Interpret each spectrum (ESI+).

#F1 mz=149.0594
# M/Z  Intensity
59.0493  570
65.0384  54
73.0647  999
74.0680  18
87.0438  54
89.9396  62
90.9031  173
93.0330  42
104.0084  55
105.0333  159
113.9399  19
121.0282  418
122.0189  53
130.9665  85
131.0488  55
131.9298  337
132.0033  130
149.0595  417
Ion formula C9H9O2+; adduct and structure open. Retention 2.4 min.

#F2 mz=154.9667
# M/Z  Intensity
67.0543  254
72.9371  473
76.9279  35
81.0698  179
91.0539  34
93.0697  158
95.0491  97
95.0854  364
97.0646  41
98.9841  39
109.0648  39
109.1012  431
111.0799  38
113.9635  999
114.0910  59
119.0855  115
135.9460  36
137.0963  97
Likely inorganic or metal-containing ion. A better scan would help confirm this. Retention 2.4 min.

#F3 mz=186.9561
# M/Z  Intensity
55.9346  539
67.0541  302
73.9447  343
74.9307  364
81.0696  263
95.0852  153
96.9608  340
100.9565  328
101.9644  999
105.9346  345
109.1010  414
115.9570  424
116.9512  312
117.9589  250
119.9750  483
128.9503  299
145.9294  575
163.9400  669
Likely inorganic or metal-containing ion. Retention 2.4 min.

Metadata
Listed for the study as a whole: Aspergillaceae sp., Meruliaceae sp.
Mass spectrometer: Q Exactive Plus
Preparation in this study: Swabs extracted in ethanol, dried and reconstituted in 5% acetonitrile/water with 0.1% formic acid; wood shavings (20 mg) extracted in 50/50 methanol/water overnight; reversed-phase LC-MS/MS on Q Exactive Plus.
Sample metadata: method: reverse phase LC-MS/MS, Q Exactive Plus; extract: ethanol swab extract; material: surface swab of wetted wood coupon (microbial growth)
Data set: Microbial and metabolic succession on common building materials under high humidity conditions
